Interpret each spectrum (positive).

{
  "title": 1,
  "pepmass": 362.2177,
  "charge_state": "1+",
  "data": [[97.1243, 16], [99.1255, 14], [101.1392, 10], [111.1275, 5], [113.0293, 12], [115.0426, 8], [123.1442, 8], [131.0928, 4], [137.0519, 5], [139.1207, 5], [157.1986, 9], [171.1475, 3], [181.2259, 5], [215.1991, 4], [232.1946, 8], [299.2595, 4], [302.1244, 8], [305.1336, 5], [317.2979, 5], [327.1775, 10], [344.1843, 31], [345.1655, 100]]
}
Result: The ion is C17H32NO7+. A better scan would help confirm this. tR 10.2 min.

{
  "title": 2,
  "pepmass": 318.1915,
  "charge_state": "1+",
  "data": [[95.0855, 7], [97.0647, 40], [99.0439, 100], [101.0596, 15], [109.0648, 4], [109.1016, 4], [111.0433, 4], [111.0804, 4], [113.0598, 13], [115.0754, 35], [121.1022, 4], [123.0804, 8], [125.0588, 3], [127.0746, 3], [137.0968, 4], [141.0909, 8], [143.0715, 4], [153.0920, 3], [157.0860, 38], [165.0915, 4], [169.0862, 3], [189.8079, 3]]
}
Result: Ion C15H28NO6+, likely [M+NH4]+ of C15H24O6; structure open. (p = 0.88). tR 10.2 min.
Peak assignments: 95.0855 C7H11+ | 97.0647 C6H9O+ | 99.0439 C5H7O2+ | 101.0596 C5H9O2+ | 109.0648 C7H9O+ | 113.0598 C6H9O2+ | 115.0754 C6H11O2+ | 121.1022 C9H13+ | 123.0804 C8H11O+ | 137.0968 C9H13O+ | 141.0909 C8H13O2+ | 157.0860 C8H13O3+ | 165.0915 C10H13O2+
Structure candidates for C15H24O6 [M+NH4]+, most likely first: CC=COC1C(C2COC(C)(C)O2)OC2OC(C)(C)OC21: 0.11 | other: 0.89

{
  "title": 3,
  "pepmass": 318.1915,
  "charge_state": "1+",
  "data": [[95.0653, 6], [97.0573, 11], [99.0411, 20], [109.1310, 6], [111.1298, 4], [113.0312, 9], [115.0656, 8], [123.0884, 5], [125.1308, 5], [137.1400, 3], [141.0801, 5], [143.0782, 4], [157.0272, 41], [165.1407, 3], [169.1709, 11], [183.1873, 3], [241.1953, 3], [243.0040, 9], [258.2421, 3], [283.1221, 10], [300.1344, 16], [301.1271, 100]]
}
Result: The ion is C15H28NO6+. A better scan would help confirm this. Some main peaks are unassigned, so the spectrum may be mixed. tR 10.2 min.

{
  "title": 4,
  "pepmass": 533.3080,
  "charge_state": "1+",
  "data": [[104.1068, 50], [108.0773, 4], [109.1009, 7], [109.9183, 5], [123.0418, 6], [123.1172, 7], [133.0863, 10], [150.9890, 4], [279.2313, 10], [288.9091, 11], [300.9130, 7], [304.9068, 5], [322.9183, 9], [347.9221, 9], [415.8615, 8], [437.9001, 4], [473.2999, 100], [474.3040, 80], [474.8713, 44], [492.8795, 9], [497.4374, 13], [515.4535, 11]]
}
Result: Tentative composition C28H46NaO8+. A better scan would help confirm this. Some main peaks are unassigned, so the spectrum may be mixed. tR 10.2 min.

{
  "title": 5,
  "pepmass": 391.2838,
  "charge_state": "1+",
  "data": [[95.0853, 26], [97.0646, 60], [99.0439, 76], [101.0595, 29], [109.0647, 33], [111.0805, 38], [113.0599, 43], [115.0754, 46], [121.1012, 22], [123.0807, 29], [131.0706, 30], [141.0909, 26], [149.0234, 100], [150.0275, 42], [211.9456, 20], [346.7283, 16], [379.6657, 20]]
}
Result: Tentative composition C24H39O4+. (p = 0.71). tR 10.2 min.
Peak assignments: 95.0853 C7H11+ | 97.0646 C6H9O+ | 99.0439 C5H7O2+ | 101.0595 C5H9O2+ | 109.0647 C7H9O+ | 111.0805 C7H11O+ | 113.0599 C6H9O2+ | 115.0754 C6H11O2+ | 121.1012 C9H13+ | 123.0807 C8H11O+ | 131.0706 C6H11O3+ | 141.0909 C8H13O2+ | 149.0234 C8H5O3+

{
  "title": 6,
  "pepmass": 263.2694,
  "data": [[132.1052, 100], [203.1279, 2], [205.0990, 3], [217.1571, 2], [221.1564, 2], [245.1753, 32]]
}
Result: Tentative composition C14H35N2O2+. A better scan would help confirm this. Some main peaks are unassigned, so the spectrum may be mixed. tR 10.2 min.

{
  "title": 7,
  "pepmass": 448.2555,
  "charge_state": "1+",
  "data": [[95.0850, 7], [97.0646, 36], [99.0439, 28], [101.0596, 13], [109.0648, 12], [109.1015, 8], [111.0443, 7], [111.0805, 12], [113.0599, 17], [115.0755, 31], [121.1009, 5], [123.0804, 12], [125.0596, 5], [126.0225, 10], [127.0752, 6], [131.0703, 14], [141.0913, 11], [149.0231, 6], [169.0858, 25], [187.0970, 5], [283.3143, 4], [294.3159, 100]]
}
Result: By mass alone: 141.0913 C8H13O2+, 131.0703 C6H11O3+, 123.0804 C8H11O+, 121.1009 C9H13+, 115.0755 C6H11O2+, 113.0599 C6H9O2+, 111.0805 C7H11O+, 111.0443 C6H7O2+, 109.1015 C8H13+, 109.0648 C7H9O+, 101.0596 C5H9O2+, 95.0850 C7H11+. Ranked ion formulas (unconfirmed): C22H42NO4S2+, score 0.09. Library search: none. tR 10.2 min.

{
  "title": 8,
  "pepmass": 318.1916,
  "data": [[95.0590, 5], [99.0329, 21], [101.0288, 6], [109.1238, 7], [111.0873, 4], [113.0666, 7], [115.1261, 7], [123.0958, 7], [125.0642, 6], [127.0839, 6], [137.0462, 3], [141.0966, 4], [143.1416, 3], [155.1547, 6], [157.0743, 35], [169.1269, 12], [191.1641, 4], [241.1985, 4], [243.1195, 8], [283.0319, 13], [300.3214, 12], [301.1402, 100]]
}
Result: The ion is C15H28NO6+. A better scan would help confirm this. Some main peaks are unassigned, so the spectrum may be mixed. tR 10.4 min.

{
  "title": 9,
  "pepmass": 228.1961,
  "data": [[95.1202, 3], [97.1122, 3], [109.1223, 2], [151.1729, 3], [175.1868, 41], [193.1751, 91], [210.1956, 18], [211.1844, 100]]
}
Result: Tentative composition C13H26NO2+. A better scan would help confirm this. Some main peaks are unassigned, so the spectrum may be mixed. tR 10.4 min.

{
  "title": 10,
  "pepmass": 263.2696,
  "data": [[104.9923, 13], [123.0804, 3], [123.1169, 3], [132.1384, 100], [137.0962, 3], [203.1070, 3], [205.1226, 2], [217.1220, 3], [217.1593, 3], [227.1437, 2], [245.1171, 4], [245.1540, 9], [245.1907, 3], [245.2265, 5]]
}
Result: Tentative composition C14H35N2O2+. (p = 0.74). tR 10.4 min.
Peak assignments: 132.1384 C7H18NO+

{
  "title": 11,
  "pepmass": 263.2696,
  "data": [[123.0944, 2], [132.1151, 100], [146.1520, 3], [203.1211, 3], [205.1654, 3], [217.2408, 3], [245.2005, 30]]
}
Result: Tentative composition C14H35N2O2+. A better scan would help confirm this. (p = 0.73). tR 10.4 min.

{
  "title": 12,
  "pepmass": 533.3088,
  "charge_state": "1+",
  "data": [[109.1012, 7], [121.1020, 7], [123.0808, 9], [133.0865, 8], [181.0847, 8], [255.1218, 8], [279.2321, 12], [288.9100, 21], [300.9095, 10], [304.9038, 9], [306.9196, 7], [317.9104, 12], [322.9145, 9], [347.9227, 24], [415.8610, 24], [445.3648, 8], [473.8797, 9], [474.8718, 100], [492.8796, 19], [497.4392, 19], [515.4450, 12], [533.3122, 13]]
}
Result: By mass alone: 133.0865 C6H13O3+, 123.0808 C8H11O+, 121.1020 C9H13+, 109.1012 C8H13+. Formula: undetermined. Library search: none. tR 10.4 min.

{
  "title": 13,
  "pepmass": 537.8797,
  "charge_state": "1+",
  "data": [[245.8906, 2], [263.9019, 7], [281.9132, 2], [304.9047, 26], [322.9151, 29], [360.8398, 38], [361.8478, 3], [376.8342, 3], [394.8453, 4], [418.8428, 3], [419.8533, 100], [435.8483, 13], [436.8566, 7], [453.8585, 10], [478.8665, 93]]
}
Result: Likely inorganic or metal-containing ion. (p = 0.80). tR 10.5 min.

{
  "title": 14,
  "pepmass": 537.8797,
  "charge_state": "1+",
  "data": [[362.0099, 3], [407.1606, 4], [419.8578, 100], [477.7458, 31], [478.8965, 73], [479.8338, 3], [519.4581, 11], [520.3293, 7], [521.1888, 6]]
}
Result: Likely inorganic or metal-containing ion. A better scan would help confirm this. (p = 0.78). tR 10.5 min.

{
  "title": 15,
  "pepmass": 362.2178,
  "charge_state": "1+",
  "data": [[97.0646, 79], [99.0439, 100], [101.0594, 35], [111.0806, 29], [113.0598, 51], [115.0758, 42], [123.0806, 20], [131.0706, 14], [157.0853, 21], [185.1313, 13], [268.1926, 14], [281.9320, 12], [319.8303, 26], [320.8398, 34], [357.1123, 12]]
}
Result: Ion C17H32NO7+, likely [M+NH4]+ of C17H28O7; structure open. A better scan would help confirm this. (p = 0.75). tR 10.5 min.
Peak assignments: 97.0646 C6H9O+ | 99.0439 C5H7O2+ | 101.0594 C5H9O2+ | 111.0806 C7H11O+ | 113.0598 C6H9O2+ | 115.0758 C6H11O2+ | 123.0806 C8H11O+ | 131.0706 C6H11O3+ | 157.0853 C8H13O3+

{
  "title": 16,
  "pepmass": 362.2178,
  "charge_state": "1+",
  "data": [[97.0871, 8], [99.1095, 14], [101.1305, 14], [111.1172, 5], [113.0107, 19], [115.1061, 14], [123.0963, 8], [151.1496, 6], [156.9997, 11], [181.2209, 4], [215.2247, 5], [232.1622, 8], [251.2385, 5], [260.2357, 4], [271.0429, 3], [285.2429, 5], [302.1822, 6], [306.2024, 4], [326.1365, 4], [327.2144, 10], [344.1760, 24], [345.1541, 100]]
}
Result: The ion is C17H32NO7+. A better scan would help confirm this. tR 10.5 min.

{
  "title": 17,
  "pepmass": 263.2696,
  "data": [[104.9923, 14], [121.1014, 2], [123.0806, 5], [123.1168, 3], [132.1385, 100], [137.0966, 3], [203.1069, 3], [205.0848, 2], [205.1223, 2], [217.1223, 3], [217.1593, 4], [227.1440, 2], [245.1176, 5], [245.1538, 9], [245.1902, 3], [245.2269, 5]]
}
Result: Tentative composition C14H35N2O2+. (p = 0.74). tR 10.6 min.
Peak assignments: 132.1385 C7H18NO+

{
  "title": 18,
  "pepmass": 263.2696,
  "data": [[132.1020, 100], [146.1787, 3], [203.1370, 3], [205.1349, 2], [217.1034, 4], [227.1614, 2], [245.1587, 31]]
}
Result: Tentative composition C14H35N2O2+. A better scan would help confirm this. (p = 0.73). tR 10.6 min.
Peak assignments: 132.1020 C6H14NO2+

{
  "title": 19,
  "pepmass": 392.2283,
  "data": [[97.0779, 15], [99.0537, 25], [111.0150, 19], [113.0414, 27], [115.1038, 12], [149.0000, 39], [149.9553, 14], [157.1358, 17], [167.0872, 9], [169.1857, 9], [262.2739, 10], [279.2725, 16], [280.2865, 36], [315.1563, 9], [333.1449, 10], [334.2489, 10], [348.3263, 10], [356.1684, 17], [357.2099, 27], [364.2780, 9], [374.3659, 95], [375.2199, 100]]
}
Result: Tentative composition C18H34NO8+. A better scan would help confirm this. tR 10.6 min.

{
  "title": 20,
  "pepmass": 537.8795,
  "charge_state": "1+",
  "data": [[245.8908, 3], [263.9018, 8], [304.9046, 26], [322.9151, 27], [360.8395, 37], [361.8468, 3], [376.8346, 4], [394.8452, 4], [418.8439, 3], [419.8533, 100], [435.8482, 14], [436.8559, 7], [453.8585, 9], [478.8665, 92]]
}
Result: Likely inorganic or metal-containing ion. (p = 0.80). tR 10.7 min.

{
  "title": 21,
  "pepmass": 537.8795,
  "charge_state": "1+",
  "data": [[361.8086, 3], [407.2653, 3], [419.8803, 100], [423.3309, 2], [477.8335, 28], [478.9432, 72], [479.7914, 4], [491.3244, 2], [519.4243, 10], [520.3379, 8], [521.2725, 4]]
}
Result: Likely inorganic or metal-containing ion. (p = 0.80). tR 10.7 min.

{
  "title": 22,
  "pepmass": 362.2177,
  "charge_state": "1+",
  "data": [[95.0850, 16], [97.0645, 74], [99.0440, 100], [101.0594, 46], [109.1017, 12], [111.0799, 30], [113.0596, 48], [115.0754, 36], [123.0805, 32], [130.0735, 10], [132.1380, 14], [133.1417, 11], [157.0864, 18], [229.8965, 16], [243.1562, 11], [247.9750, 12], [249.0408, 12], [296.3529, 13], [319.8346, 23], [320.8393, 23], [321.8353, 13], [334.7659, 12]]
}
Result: Ion C17H32NO7+, likely [M+NH4]+ of C17H28O7; structure open. (p = 0.77). tR 10.7 min.
Peak assignments: 95.0850 C7H11+ | 97.0645 C6H9O+ | 99.0440 C5H7O2+ | 101.0594 C5H9O2+ | 109.1017 C8H13+ | 111.0799 C7H11O+ | 113.0596 C6H9O2+ | 115.0754 C6H11O2+ | 123.0805 C8H11O+ | 157.0864 C8H13O3+

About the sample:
Organism or sample type: Homo sapiens
Acquired on: LTQ Velos ETD
This injection: method: LC-MS/MS lipidomics positive mode; material: blood plasma; clinical group: undiagnosed disease network participant (proband or relative)
Data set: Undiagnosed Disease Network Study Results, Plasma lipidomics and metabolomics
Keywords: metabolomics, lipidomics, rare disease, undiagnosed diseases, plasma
